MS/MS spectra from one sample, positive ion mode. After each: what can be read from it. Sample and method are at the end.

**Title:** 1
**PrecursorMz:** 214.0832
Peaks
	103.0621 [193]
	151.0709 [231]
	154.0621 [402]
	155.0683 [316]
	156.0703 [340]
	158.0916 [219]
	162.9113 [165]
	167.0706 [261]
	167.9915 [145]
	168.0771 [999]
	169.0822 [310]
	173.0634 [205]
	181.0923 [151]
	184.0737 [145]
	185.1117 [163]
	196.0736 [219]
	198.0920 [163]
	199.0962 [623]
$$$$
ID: Losses from the precursor: H2O to 196.0736, CH2O to 184.0737, CH2O2 to 168.0771, C2H4O2 to 154.0621. Eluted at 2.7 min.

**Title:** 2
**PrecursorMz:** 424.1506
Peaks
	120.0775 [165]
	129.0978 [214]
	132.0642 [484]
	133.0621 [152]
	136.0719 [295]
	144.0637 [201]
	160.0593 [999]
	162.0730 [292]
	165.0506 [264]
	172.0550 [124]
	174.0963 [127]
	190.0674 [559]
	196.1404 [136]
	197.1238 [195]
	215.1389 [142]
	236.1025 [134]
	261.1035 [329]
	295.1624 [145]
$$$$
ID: Small ions: 132.0642 C5H10NO3+. Eluted at 2.8 min.

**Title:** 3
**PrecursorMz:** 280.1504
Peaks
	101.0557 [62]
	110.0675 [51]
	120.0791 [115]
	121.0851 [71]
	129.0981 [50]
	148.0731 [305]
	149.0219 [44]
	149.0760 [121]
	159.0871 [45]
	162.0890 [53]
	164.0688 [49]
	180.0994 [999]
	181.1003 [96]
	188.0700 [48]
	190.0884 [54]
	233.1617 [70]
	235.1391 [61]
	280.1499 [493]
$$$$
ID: Formula candidates: C10H22N3O6+ (score 0.13, explains 58%). Small ions: 121.0851 C5H13O3+. Eluted at 2.8 min.

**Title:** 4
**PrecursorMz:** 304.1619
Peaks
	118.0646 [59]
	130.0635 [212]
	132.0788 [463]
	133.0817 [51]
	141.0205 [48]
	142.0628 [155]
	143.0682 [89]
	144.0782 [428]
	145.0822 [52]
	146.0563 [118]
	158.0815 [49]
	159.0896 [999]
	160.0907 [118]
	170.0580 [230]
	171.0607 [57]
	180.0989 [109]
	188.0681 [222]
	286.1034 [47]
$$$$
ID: Tentatively tryptophylvaline, CC(C)C(NC(=O)C(N)Cc1c[nH]c2ccccc12)C(=O)O or a related isomer (C16H21N3O3, [M+H]+). Class: Carboxylic acids and derivatives. Eluted at 2.9 min.
Structure candidates for C16H21N3O3 [M+H]+, most likely first: 70% tryptophylvaline, CC(C)C(NC(=O)C(N)Cc1c[nH]c2ccccc12)C(=O)O; 30% not listed
Annotated peaks: 118.0646 = C8H8N+; 130.0635 = C9H8N+; 146.0563 = C4H8N3O3+; 158.0815 = C7H12NO3+

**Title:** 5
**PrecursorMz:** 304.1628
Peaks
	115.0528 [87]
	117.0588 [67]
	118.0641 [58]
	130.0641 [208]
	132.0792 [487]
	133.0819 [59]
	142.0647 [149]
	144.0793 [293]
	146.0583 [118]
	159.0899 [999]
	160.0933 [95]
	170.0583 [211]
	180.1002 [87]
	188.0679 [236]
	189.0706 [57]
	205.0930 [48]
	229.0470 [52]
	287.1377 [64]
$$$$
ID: Likely tryptophylvaline, CC(C)C(NC(=O)C(N)Cc1c[nH]c2ccccc12)C(=O)O or a close isomer (C16H21N3O3, [M+H]+). Class: Carboxylic acids and derivatives. Eluted at 2.9 min.
Structure candidates for C16H21N3O3 [M+H]+, most likely first: 70% tryptophylvaline, CC(C)C(NC(=O)C(N)Cc1c[nH]c2ccccc12)C(=O)O; 30% not listed
Annotated peaks: 115.0528 = C9H7+; 118.0641 = C8H8N+; 130.0641 = C9H8N+; 132.0792 = C9H10N+; 142.0647 = C10H8N+; 144.0793 = C10H10N+; 170.0583 = C11H8NO+; 180.1002 = C10H14NO2+; 287.1377 = C16H19N2O3+ loss of NH3

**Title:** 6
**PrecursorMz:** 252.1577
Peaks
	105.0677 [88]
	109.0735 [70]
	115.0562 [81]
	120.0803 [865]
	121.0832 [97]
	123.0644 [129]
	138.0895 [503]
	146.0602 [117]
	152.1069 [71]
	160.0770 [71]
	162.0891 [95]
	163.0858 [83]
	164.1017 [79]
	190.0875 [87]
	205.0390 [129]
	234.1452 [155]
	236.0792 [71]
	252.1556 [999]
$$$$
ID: Small ions: 120.0803 C8H10N+. Eluted at 2.9 min.

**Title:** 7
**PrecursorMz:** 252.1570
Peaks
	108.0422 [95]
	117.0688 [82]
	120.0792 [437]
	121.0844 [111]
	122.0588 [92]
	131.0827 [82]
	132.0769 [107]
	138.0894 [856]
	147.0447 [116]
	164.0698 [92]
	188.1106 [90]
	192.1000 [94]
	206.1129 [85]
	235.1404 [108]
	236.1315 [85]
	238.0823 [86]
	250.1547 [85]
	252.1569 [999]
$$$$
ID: Not annotated. Eluted at 2.9 min.

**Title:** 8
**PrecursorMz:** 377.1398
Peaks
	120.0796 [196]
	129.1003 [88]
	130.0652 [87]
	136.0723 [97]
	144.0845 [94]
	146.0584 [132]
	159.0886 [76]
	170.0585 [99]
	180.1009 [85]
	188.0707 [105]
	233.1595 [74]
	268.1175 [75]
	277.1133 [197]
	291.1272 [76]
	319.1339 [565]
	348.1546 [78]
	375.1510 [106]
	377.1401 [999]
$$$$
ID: Small ions: 130.0652 C9H8N+. Eluted at 2.9 min.

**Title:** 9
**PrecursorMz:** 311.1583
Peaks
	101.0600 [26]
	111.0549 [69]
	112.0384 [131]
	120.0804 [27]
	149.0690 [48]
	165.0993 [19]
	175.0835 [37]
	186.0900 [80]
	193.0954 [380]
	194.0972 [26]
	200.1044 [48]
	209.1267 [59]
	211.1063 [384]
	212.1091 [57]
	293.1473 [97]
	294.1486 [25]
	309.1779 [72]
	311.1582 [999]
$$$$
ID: Best ion formula, uncertain: C15H23N2O5+. Eluted at 3.0 min.
Annotated peaks: 101.0600 = C5H9O2+; 111.0549 = C5H7N2O+; 112.0384 = C5H6NO2+; 120.0804 = C8H10N+; 186.0900 = C12H12NO+; 193.0954 = C10H13N2O2+; 209.1267 = C11H17N2O2+; 211.1063 = C10H15N2O3+; 293.1473 = C15H21N2O4+ loss of H2O; 311.1582 = C15H23N2O5+ (precursor)

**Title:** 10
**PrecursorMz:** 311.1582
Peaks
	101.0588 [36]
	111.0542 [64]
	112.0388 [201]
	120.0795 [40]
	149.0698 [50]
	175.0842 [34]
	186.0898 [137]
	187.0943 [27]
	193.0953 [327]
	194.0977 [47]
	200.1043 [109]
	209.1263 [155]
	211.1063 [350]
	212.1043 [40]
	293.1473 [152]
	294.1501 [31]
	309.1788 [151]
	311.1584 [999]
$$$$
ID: Best ion formula, uncertain: C15H23N2O5+. Eluted at 3.0 min.
Annotated peaks: 101.0588 = C5H9O2+; 111.0542 = C5H7N2O+; 112.0388 = C5H6NO2+; 120.0795 = C8H10N+; 149.0698 = C8H9N2O+; 186.0898 = C12H12NO+; 193.0953 = C10H13N2O2+; 209.1263 = C11H17N2O2+; 211.1063 = C10H15N2O3+; 293.1473 = C15H21N2O4+ loss of H2O; 311.1584 = C15H23N2O5+ (precursor)

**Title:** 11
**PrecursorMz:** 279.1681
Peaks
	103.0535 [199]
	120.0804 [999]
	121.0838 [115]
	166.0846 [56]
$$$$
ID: Tentatively 2-[[(2S)-2-amino-3-phenylpropanoyl]amino]hexanoic acid, CCCCC(NC(=O)C(N)Cc1ccccc1)C(=O)O or a related isomer (C15H22N2O3, [M+H]+). Eluted at 3.0 min.
Annotated peaks: 103.0535 = C8H7+; 120.0804 = C8H10N+; 166.0846 = C9H12NO2+

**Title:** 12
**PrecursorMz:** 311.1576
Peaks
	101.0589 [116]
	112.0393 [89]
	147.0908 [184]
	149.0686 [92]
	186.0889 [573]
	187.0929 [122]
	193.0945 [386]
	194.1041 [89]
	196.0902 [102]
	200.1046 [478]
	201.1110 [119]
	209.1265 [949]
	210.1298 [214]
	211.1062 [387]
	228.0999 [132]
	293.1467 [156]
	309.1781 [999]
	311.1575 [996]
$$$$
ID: Best ion formula, uncertain: C18H20N3O2+. What was isolated is the M+1 isotope of that ion. Eluted at 3.0 min.

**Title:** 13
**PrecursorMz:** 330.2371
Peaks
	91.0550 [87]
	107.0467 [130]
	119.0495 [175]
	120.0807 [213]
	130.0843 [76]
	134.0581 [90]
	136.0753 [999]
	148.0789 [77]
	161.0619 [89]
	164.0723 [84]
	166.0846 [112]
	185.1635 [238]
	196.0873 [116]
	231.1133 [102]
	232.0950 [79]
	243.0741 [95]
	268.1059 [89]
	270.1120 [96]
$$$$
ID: Best ion formula, uncertain: C16H32N3O4+. This scan alone may not settle the call. Eluted at 3.1 min.
Structure candidates for C16H31N3O4 [M+H]+, most likely first: 24% Val-Val-Ile, CCC(C)C(NC(=O)C(NC(=O)C(N)C(C)C)C(C)C)C(=O)O; 3% COC(=O)C(NC(=O)C(NC(=O)C(N)C(C)C)C(C)C)C(C)C; 73% not listed
Annotated peaks: 91.0550 = C7H7+; 119.0495 = C8H7O+; 120.0807 = C8H10N+; 136.0753 = C8H10NO+; 166.0846 = C9H12NO2+; 185.1635 = C10H21N2O+

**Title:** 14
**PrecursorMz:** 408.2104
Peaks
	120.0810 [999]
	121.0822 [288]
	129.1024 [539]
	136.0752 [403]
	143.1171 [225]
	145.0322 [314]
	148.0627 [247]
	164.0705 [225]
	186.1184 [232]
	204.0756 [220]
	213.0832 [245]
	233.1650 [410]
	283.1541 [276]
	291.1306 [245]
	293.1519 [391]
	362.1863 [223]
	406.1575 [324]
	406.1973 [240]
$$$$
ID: Small ions: 120.0810 C8H10N+. Eluted at 3.1 min.

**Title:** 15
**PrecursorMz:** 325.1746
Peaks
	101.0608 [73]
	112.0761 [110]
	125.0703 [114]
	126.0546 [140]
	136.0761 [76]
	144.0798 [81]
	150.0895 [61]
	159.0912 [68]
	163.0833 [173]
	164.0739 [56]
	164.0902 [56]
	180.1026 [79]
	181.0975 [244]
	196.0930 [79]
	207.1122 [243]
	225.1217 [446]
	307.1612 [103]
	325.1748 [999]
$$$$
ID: Formula candidates: C16H25N2O5+ (score 0.81, explains 84%). Top candidate: [M+H]+ of C16H24N2O5. Assuming C16H25N2O5+: main product ions: 225.1217 C11H17N2O3+, 207.1122 C11H15N2O2+, 181.0975 C9H13N2O2+, 180.1026 C10H14NO2+, 164.0902 C6H14NO4+, 159.0912 C10H11N2+, 144.0798 C10H10N+, 136.0761 C8H10NO+, 126.0546 C6H8NO2+, 125.0703 C6H9N2O+, 112.0761 C6H10NO+, 101.0608 C5H9O2+. Eluted at 3.1 min.

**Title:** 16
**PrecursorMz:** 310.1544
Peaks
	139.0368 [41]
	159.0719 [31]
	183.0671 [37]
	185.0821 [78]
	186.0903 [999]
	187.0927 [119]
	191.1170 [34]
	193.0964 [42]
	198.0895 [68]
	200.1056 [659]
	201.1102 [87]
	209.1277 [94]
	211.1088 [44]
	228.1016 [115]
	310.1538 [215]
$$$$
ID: Ion C18H20N3O2+, likely [M+H]+ of C18H19N3O2; structure open. Class: Indoles and derivatives. Eluted at 3.1 min.
Structure candidates for C18H19N3O2 [M+H]+, most likely first: 27% Cc1nccn1CC1CCc2c(c3cccc(O)c3n2C)C1=O; 13% Cc1nccn1CC1CCc2c(c3ccc(O)cc3n2C)C1=O; 10% Cc1nccn1CC1CCc2c(c3cc(O)ccc3n2C)C1=O; 50% not listed
Annotated peaks: 186.0903 = C12H12NO+; 193.0964 = C10H13N2O2+; 198.0895 = C13H12NO+; 200.1056 = C13H14NO+; 228.1016 = C14H14NO2+ loss of C4H6N2; 310.1538 = C18H20N3O2+ (precursor)

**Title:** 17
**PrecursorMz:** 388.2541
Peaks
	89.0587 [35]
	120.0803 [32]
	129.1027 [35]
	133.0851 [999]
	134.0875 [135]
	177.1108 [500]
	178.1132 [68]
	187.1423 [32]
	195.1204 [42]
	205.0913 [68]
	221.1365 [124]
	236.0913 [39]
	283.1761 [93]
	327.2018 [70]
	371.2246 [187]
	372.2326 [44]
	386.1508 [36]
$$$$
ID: Likely Octaethylene glycol, OCCOCCOCCOCCOCCOCCOCCOCCO (C16H34O9, [M+NH4]+). Class: Organooxygen compounds. Eluted at 3.1 min.
Structure candidates for C16H34O9 [M+NH4]+, most likely first: 87% Octaethylene glycol, OCCOCCOCCOCCOCCOCCOCCOCCO; 13% not listed
Annotated peaks: 133.0851 = C6H13O3+ from *CCOCCOCCO; 177.1108 = C8H17O4+ from *CCOCCOCCOCCO; 283.1761 = C12H27O7+ from *OCCOCCOCCOCCOCCOCCO; 327.2018 = C14H31O8+ from *OCCOCCOCCOCCOCCOCCOCCO; 371.2246 = C16H35O9+ loss of NH3

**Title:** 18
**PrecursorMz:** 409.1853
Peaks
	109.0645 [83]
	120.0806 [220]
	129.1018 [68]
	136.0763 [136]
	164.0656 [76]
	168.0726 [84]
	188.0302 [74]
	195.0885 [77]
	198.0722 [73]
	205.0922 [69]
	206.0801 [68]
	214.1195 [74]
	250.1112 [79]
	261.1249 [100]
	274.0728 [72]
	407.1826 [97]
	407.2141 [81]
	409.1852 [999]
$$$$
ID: Small ions: 136.0763 C8H10NO+, 120.0806 C8H10N+. Eluted at 3.1 min.

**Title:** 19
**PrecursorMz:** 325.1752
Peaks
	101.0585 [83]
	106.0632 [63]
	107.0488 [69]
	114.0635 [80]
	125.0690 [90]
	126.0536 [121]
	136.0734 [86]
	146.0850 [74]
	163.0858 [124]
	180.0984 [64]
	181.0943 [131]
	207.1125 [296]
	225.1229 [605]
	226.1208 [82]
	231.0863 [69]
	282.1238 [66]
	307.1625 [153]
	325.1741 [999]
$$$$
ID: Losses from the precursor: H2O to 307.1625. Eluted at 3.2 min.

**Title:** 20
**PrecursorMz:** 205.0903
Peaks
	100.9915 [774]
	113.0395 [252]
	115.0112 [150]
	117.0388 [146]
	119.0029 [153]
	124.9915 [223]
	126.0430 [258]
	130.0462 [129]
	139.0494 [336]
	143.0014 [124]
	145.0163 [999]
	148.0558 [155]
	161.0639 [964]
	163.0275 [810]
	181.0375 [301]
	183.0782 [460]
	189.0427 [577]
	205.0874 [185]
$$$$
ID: No confident match or formula. Eluted at 3.2 min.

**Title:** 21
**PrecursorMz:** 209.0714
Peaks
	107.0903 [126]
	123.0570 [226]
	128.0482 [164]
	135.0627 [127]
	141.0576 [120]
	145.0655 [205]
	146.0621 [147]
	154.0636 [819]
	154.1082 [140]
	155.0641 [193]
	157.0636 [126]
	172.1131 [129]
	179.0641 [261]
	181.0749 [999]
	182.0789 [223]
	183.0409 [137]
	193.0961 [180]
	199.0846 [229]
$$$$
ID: Ion C13H9N2O+, likely [M+H]+ of C13H8N2O; structure open. Eluted at 3.3 min.

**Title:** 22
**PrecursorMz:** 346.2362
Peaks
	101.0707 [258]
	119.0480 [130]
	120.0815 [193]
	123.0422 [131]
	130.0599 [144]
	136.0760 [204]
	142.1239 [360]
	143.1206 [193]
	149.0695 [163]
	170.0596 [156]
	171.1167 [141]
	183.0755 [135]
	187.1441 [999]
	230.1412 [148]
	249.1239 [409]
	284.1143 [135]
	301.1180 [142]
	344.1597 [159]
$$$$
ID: Small ions: 171.1167 C13H15+, 120.0815 C8H10N+, 101.0707 C4H9N2O+. Eluted at 3.3 min.

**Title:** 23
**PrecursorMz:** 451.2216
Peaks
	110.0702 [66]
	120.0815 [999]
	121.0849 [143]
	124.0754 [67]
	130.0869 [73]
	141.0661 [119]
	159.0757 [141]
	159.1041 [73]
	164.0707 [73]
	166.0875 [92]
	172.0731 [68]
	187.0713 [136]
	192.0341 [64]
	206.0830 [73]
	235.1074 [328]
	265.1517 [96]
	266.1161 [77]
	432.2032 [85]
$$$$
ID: Small ions: 130.0869 C6H12NO2+, 120.0815 C8H10N+. Eluted at 3.3 min.

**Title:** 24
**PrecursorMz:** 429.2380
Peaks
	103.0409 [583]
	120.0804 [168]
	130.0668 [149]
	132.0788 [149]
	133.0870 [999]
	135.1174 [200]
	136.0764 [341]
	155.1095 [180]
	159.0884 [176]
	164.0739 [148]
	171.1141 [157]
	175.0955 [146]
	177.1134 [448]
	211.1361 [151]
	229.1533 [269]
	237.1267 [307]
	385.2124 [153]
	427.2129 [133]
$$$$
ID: Small ions: 136.0764 C8H10NO+, 135.1174 C10H15+, 120.0804 C8H10N+. Eluted at 3.5 min.

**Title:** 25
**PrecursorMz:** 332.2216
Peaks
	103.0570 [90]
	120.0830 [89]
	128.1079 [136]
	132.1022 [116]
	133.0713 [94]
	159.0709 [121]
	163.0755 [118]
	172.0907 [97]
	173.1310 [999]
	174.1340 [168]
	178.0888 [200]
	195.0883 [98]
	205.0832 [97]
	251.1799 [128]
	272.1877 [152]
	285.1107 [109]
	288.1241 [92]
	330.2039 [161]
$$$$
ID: Best ion formula, uncertain: C20H30NO3+. Eluted at 3.5 min.
Annotated peaks: 128.1079 = C7H14NO+; 132.1022 = C6H14NO2+; 163.0755 = C10H11O2+; 173.1310 = C13H17+; 251.1799 = C19H23+ loss of CH7NO3

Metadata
Listed for the study as a whole: Homo sapiens, Rattus norvegicus
MS platform: maXis
Preparation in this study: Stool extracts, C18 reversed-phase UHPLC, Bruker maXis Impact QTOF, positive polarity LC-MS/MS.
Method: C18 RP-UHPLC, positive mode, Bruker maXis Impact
Material: stool
Project: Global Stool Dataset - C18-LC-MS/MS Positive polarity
Tags: Stool
